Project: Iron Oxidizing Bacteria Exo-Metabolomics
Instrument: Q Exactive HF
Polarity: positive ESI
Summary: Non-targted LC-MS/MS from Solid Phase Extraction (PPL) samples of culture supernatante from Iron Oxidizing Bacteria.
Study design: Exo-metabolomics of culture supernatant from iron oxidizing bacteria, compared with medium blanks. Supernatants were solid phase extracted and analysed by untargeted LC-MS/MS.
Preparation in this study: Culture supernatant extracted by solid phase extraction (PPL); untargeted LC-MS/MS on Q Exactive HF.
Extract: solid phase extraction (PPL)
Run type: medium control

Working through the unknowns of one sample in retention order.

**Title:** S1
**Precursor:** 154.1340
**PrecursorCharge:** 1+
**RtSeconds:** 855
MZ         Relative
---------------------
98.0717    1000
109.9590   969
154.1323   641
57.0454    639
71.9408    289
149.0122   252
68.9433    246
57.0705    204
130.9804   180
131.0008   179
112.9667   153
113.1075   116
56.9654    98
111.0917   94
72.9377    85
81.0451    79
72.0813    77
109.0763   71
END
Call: Losses from the precursor: C4H8 to 98.0717. Small ions: 113.1075 C6H13N2+, 111.0917 C6H11N2+, 109.0763 C6H9N2+, 98.0717 C4H8N3+, 81.0451 C4H5N2+, 72.0813 C4H10N+, 57.0705 C4H9+. Formula: undetermined. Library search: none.

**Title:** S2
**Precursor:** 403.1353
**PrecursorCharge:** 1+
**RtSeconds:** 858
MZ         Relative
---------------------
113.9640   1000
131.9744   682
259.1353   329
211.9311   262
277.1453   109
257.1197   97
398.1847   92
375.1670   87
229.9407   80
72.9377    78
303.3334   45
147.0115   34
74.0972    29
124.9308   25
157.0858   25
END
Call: Probably not a sample metabolite as such: iron adduct ion, FeC16H31N2O4S+.

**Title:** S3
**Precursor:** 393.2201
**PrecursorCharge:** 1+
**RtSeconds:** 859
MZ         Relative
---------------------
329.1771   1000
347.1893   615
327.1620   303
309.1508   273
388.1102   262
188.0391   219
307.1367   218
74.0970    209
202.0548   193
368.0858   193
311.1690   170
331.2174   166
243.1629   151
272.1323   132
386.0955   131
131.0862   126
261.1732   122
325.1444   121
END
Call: Small ions: 131.0862 C10H11+, 74.0970 C4H12N+. Formula: undetermined. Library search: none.

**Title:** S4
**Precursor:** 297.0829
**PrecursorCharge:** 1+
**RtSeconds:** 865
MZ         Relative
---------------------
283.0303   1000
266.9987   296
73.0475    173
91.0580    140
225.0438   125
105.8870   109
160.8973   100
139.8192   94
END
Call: Probably not a sample metabolite as such: iron adduct ion, FeC10H25O4S+.

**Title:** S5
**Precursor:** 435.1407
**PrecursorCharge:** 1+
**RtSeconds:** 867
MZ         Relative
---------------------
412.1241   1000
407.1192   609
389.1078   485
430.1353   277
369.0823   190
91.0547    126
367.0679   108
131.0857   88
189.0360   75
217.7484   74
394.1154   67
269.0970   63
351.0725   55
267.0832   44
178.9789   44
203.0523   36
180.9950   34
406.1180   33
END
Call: Small ions: 131.0857 C10H11+, 91.0547 C7H7+. Formula: undetermined. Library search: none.

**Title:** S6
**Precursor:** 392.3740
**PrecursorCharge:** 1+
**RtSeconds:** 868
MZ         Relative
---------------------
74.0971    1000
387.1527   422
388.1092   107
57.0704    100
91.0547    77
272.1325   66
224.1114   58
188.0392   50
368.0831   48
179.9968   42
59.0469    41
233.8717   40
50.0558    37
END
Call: Small ions: 91.0547 C7H7+, 74.0971 C4H12N+, 57.0704 C4H9+. Formula: undetermined. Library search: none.

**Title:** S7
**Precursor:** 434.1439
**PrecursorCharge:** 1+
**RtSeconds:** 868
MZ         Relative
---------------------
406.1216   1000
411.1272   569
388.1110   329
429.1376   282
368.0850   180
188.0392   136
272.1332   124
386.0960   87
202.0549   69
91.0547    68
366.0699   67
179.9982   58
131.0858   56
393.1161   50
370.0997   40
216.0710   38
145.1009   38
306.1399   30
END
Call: Small ions: 131.0858 C10H11+, 91.0547 C7H7+. Formula: undetermined. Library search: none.

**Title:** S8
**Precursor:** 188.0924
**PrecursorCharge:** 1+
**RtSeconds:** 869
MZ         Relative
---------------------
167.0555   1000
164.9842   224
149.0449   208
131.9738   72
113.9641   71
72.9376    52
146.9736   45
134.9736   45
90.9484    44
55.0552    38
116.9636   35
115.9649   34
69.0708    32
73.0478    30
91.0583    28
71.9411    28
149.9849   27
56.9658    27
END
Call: Reads as siloxane background ion.

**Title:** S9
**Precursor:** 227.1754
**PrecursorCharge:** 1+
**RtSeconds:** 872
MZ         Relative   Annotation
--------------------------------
86.0969    1000       C5H12N+
227.1753   367        C12H23N2O2+ precursor
182.1536   271        C11H20NO+ (CH3NO lost)
154.1586   200        C10H20N+ (C2H3NO2 lost)
114.0915   172        C6H12NO+
199.1803   113        C11H23N2O+ (CO lost)
69.0702    91         C5H9+
55.0547    40
95.0859    37
105.9847   35
98.0969    32
END
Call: [M+H]+ of C12H22N2O2; a weak lead is Cyclo(L-leucyl-leucyl), CC(C)CC1NC(=O)C(CC(C)C)NC1=O or something close to it. Likely class: Carboxylic acids and derivatives.
Ranked candidates for C12H22N2O2 [M+H]+: Cyclo(L-leucyl-leucyl), CC(C)CC1NC(=O)C(CC(C)C)NC1=O: 0.32 | Cyclo-(Leu-Ile), CCC(C)C1N=C(O)C(CC(C)C)N=C1O: 0.04 | other: 0.64
